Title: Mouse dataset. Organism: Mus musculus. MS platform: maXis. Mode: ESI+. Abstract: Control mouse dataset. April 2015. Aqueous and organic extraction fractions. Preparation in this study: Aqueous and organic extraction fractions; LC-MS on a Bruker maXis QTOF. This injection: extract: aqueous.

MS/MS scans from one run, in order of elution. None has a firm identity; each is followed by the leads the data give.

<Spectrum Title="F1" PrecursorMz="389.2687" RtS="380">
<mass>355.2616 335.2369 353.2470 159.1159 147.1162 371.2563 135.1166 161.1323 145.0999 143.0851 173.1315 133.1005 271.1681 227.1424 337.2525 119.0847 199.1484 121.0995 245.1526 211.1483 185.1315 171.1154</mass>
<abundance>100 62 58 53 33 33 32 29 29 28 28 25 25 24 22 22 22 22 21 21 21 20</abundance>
<label>"" "C24H31O+ (loss of 3 H2O)" "C24H33O2+ (loss of 2 H2O)" "C12H15+" "C11H15+" "C24H35O3+ (loss of H2O)" "C10H15+" "C12H17+" "C11H13+" "C11H11+" "C13H17+" "C10H13+" "C18H23O2+" "C16H19O+" "" "C9H11+" "C15H19+" "" "C16H21O2+" "C16H19+" "C14H17+" "C13H15+"</label>
</Spectrum>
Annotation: Ion formula C24H37O4+; adduct and structure open. Confidence 1.00.

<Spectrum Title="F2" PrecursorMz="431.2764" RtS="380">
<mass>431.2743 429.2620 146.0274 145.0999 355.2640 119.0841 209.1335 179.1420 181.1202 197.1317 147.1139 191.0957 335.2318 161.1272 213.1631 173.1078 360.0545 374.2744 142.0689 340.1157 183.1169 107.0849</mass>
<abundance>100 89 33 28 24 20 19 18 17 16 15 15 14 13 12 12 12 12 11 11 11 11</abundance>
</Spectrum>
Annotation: Tentative composition C24H40NaO5+. A better scan would help confirm this.

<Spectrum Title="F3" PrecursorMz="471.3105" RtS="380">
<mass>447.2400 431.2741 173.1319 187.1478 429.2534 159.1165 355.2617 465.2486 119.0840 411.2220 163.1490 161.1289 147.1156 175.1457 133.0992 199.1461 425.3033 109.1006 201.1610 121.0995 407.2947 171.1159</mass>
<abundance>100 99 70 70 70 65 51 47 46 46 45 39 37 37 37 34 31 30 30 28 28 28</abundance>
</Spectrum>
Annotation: Tentative composition C29H43O5+. A better scan would help confirm this.

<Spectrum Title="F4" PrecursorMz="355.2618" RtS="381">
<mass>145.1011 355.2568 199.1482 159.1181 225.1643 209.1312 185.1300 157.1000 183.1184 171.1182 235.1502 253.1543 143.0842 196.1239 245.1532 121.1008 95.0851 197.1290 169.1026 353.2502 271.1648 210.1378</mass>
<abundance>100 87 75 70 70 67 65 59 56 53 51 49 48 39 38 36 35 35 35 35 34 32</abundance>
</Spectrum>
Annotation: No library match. No confident formula. By mass alone: 157.1000 C12H13+, 145.1011 C11H13+, 143.0842 C11H11+, 121.1008 C9H13+, 95.0851 C7H11+.

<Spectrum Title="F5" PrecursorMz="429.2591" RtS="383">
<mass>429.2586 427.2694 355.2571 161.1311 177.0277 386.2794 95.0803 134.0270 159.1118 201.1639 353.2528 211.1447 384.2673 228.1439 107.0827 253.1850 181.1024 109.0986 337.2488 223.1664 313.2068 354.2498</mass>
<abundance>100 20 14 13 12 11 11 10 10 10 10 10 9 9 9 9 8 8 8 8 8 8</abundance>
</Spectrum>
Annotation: Tentative composition C24H38NaO5+. A better scan would help confirm this.

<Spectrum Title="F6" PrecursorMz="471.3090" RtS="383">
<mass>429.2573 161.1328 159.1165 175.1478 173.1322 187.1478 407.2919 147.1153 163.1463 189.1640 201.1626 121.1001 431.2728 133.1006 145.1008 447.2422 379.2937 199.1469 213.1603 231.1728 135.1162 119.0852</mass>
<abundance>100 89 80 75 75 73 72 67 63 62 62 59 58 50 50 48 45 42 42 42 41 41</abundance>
<label>"" "C12H17+" "C12H15+" "C13H19+" "C13H17+" "C14H19+" "C28H39O2+ (loss of CH2O2 + H2O)" "C11H15+" "C12H19+" "C14H21+" "C15H21+" "C9H13+" "" "C10H13+" "C11H13+" "" "" "C15H19+" "" "C16H23O+" "C10H15+" "C9H11+"</label>
</Spectrum>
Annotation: Tentative composition C29H43O5+. Confidence 0.55.

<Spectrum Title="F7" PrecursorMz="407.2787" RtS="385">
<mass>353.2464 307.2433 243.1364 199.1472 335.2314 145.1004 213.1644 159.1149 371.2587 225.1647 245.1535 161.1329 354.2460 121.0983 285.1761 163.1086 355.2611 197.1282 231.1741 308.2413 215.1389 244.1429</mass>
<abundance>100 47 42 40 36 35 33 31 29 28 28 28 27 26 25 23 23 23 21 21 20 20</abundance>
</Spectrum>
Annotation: Ion formula C24H39O5+; adduct and structure open. A better scan would help confirm this.

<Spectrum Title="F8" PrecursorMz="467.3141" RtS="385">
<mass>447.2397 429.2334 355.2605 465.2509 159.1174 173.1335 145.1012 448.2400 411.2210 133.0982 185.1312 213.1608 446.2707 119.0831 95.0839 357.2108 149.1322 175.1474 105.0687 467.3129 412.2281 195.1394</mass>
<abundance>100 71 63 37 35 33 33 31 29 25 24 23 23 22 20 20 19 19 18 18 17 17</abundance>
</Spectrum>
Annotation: Tentative composition C30H43O4+. Possibly formed in the source. Some main peaks are unassigned, so the spectrum may be mixed.

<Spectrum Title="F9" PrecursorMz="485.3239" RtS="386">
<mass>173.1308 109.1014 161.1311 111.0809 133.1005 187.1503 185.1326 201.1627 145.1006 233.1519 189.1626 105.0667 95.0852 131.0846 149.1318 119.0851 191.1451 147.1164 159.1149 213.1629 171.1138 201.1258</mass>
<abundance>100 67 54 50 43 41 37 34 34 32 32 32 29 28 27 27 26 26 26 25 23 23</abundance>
<label>"C13H17+" "C8H13+" "C12H17+" "C7H11O+" "C10H13+" "" "C14H17+" "C15H21+" "C11H13+" "C15H21O2+" "C14H21+" "" "C7H11+" "C10H11+" "C11H17+" "C9H11+" "" "C11H15+" "" "C16H21+" "" "C14H17O+"</label>
</Spectrum>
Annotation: Likely formula C30H44O5 ([M+H]+, ion C30H45O5+). Confidence 0.78.

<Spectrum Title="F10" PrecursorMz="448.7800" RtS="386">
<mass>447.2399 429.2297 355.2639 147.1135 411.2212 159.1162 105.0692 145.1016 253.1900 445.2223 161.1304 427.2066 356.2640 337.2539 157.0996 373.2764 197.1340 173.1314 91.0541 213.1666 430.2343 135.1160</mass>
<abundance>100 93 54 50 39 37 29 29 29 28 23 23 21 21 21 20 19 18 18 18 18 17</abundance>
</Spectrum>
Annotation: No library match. No confident formula. By mass alone: 173.1314 C13H17+, 159.1162 C12H15+, 145.1016 C11H13+, 135.1160 C10H15+, 105.0692 C8H9+, 91.0541 C7H7+. Often a marker: 91.0541 (benzyl or tropylium); isomers are possible.

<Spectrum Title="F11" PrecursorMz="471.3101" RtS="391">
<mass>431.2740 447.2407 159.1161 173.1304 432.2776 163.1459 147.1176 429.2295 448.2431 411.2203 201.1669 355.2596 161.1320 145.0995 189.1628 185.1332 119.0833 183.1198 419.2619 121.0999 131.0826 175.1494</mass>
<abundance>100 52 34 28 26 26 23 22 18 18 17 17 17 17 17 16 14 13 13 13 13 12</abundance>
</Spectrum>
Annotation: Tentative composition C29H43O5+. A better scan would help confirm this. Some main peaks are unassigned, so the spectrum may be mixed.

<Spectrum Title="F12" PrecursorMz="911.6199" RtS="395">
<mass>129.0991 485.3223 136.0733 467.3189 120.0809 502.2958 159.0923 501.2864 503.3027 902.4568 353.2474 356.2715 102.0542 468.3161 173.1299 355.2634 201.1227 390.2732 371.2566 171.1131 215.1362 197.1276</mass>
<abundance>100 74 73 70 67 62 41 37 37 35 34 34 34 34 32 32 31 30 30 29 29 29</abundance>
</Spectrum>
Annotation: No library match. No confident formula. By mass alone: 102.0542 C4H8NO2+.

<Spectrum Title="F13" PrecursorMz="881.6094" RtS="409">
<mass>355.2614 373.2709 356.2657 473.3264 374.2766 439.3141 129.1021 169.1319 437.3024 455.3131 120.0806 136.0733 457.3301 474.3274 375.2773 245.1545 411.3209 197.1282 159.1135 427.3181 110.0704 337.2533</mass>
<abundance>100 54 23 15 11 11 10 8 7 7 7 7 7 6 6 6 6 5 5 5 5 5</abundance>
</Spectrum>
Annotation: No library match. No confident formula.

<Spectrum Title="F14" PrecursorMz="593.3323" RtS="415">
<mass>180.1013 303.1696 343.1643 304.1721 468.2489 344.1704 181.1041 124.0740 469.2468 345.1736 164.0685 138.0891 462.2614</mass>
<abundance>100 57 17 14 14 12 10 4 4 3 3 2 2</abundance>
<label>"C10H14NO2+" "C17H23N2O3+" "C19H23N2O4+" "" "" "C19H24N2O4+•" "" "" "" "" "" "" ""</label>
</Spectrum>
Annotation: Tentatively Urobilinogen, CCC1=C(C)C(Cc2[nH]c(Cc3[nH]c(CC4NC(=O)C(C)=C4CC)c(C)c3CCC(=O)O)c(CCC(=O)O)c2C)NC1=O (C33H44N4O6, [M+H]+). Class: Tetrapyrroles and derivatives. Confidence 0.69.
Structure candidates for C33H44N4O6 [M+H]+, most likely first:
  Urobilinogen, CCC1=C(C)C(Cc2[nH]c(Cc3[nH]c(CC4NC(=O)C(C)=C4CC)c(C)c3CCC(=O)O)c(CCC(=O)O)c2C)NC1=O: 69%
  CCC1=C(C)C(Cc2[nH]c(Cc3[nH]c(CC4NC(=O)C(CC)=C4C)c(C)c3CCC(=O)O)c(CCC(=O)O)c2C)NC1=O: 6%
  other: 25%

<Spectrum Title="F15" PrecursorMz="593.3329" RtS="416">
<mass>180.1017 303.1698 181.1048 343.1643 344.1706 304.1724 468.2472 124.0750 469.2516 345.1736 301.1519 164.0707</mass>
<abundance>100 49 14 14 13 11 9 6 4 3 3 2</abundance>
<label>"C10H14NO2+" "C17H23N2O3+" "" "C19H23N2O4+" "C19H24N2O4+•" "" "C26H34N3O5+" "C7H10NO+" "" "" "" ""</label>
</Spectrum>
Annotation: Tentatively Urobilinogen, CCC1=C(C)C(Cc2[nH]c(Cc3[nH]c(CC4NC(=O)C(C)=C4CC)c(C)c3CCC(=O)O)c(CCC(=O)O)c2C)NC1=O (C33H44N4O6, [M+H]+). Confidence 0.65.
Structure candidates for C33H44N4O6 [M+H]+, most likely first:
  Urobilinogen, CCC1=C(C)C(Cc2[nH]c(Cc3[nH]c(CC4NC(=O)C(C)=C4CC)c(C)c3CCC(=O)O)c(CCC(=O)O)c2C)NC1=O: 65%
  CCC1=C(C)C(Cc2[nH]c(Cc3[nH]c(CC4NC(=O)C(CC)=C4C)c(C)c3CCC(=O)O)c(CCC(=O)O)c2C)NC1=O: 6%
  other: 29%

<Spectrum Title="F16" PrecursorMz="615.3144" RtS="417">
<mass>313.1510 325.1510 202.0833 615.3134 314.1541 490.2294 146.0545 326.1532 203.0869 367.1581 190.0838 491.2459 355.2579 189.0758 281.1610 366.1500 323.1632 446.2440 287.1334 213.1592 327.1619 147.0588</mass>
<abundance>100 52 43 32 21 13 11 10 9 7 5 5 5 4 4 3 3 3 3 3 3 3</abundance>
<label>"" "" "C10H13NNaO2+" "" "" "" "C4H8N3O3+" "" "" "" "C9H13NNaO2+" "" "" "" "" "" "" "" "" "" "" ""</label>
</Spectrum>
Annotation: Likely Urobilinogen, CCC1=C(C)C(Cc2[nH]c(Cc3[nH]c(CC4NC(=O)C(C)=C4CC)c(C)c3CCC(=O)O)c(CCC(=O)O)c2C)NC1=O (C33H44N4O6, [M+Na]+). Confidence 0.70.
Structure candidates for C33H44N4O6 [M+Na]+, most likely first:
  Urobilinogen, CCC1=C(C)C(Cc2[nH]c(Cc3[nH]c(CC4NC(=O)C(C)=C4CC)c(C)c3CCC(=O)O)c(CCC(=O)O)c2C)NC1=O: 70%
  CCC1=C(C)C(Cc2[nH]c(Cc3[nH]c(CC4NC(=O)C(CC)=C4C)c(C)c3CCC(=O)O)c(CCC(=O)O)c2C)NC1=O: 8%
  other: 22%

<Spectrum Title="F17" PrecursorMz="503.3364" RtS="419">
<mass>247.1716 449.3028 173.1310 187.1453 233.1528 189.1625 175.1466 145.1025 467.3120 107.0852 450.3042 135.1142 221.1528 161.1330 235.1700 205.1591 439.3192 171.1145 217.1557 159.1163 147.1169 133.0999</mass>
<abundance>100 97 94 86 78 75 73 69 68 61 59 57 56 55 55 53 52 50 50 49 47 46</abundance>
<label>"" "C30H41O3+ (loss of 3 H2O)" "C13H17+" "" "C15H21O2+" "C14H21+" "C13H19+" "" "C30H43O4+ (loss of 2 H2O)" "C8H11+" "" "" "C14H21O2+" "" "" "C14H21O+" "C29H43O3+ (loss of CH2O2 + H2O)" "" "" "C12H15+" "C11H15+" "C10H13+"</label>
</Spectrum>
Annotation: Ion formula C30H47O6+; adduct and structure open. Confidence 1.00.

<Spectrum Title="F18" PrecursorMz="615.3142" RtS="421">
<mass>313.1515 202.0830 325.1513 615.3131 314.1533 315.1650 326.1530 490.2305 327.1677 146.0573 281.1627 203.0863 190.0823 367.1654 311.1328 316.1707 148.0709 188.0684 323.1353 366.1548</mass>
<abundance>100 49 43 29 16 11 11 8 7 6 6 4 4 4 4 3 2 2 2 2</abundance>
<label>"" "C10H13NNaO2+" "" "C33H44N4NaO6+ (precursor)" "" "" "" "" "" "C7H9NNaO+" "" "" "" "" "" "" "" "" "" ""</label>
</Spectrum>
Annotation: Likely Urobilinogen, CCC1=C(C)C(Cc2[nH]c(Cc3[nH]c(CC4NC(=O)C(C)=C4CC)c(C)c3CCC(=O)O)c(CCC(=O)O)c2C)NC1=O (C33H44N4O6, [M+Na]+). Class: Tetrapyrroles and derivatives. Confidence 0.71.
Structure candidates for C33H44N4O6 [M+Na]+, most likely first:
  Urobilinogen, CCC1=C(C)C(Cc2[nH]c(Cc3[nH]c(CC4NC(=O)C(C)=C4CC)c(C)c3CCC(=O)O)c(CCC(=O)O)c2C)NC1=O: 71%
  CCC1=C(C)C(Cc2[nH]c(Cc3[nH]c(CC4NC(=O)C(CC)=C4C)c(C)c3CCC(=O)O)c(CCC(=O)O)c2C)NC1=O: 8%
  other: 21%

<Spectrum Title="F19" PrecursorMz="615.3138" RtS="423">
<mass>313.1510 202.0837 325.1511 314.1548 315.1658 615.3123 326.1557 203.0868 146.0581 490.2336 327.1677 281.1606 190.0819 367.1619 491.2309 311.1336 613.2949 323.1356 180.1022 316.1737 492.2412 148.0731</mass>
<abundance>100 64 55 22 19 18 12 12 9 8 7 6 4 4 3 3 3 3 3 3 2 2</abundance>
<label>"" "C10H13NNaO2+" "" "" "" "C33H44N4NaO6+ (precursor)" "" "" "" "" "" "" "" "" "" "" "" "" "" "" "" ""</label>
</Spectrum>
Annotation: Tentatively Urobilinogen, CCC1=C(C)C(Cc2[nH]c(Cc3[nH]c(CC4NC(=O)C(C)=C4CC)c(C)c3CCC(=O)O)c(CCC(=O)O)c2C)NC1=O (C33H44N4O6, [M+Na]+). Confidence 0.56.
Structure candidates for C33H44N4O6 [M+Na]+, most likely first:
  Urobilinogen, CCC1=C(C)C(Cc2[nH]c(Cc3[nH]c(CC4NC(=O)C(C)=C4CC)c(C)c3CCC(=O)O)c(CCC(=O)O)c2C)NC1=O: 56%
  CCC1=C(C)C(Cc2[nH]c(Cc3[nH]c(CC4NC(=O)C(CC)=C4C)c(C)c3CCC(=O)O)c(CCC(=O)O)c2C)NC1=O: 16%
  other: 28%

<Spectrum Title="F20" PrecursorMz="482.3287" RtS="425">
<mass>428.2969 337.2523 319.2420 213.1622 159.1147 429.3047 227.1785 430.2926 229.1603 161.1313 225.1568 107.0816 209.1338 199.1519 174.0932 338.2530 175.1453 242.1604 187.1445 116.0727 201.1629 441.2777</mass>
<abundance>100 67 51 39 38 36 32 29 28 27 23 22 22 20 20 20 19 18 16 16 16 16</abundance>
<label>"C27H42NOS+ (loss of 3 H2O)" "" "" "C16H21+" "" "C27H43NOS+•" "C17H23+" "" "C13H25OS+" "C12H17+" "" "" "C13H21S+" "C12H23S+" "C8H16NOS+" "" "" "" "" "" "C15H21+" ""</label>
</Spectrum>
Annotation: Likely formula C27H47NO4S ([M+H]+, ion C27H48NO4S+). A better scan would help confirm this. Confidence 0.83.
Structure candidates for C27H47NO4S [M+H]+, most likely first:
  CSCCNC(=O)CCC(C)C1CCC2C3C(O)CC4CC(O)CCC4(C)C3CC(O)C12C: 42%
  CSCCNC(=O)CCC(C)C1CCC2C3C(O)C(O)C4CC(O)CCC4(C)C3CCC12C: 8%
  other: 50%

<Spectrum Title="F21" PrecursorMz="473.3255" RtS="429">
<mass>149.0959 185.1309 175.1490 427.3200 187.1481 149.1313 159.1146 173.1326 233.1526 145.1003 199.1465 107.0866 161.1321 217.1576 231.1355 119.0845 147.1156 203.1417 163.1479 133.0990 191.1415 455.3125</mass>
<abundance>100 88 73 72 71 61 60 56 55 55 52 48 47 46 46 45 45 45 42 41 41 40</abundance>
<label>"C10H13O+" "C14H17+" "" "C28H43O3+ (loss of CH2O2)" "C14H19+" "C11H17+" "" "C13H17+" "C15H21O2+" "C11H13+" "C15H19+" "" "C12H17+" "C15H21O+" "C15H19O2+" "C9H11+" "C11H15+" "C14H19O+" "C12H19+" "" "C13H19O+" "C29H43O4+ (loss of H2O)"</label>
</Spectrum>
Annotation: Likely formula C29H44O5 ([M+H]+, ion C29H45O5+). Confidence 0.89.

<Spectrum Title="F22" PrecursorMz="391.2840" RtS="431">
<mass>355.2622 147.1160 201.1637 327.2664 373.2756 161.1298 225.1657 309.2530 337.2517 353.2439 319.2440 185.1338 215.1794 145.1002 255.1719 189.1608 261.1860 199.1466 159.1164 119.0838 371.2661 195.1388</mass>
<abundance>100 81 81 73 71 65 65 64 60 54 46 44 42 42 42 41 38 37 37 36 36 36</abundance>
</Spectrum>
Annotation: Likely formula C24H38O4 ([M+H]+, ion C24H39O4+).
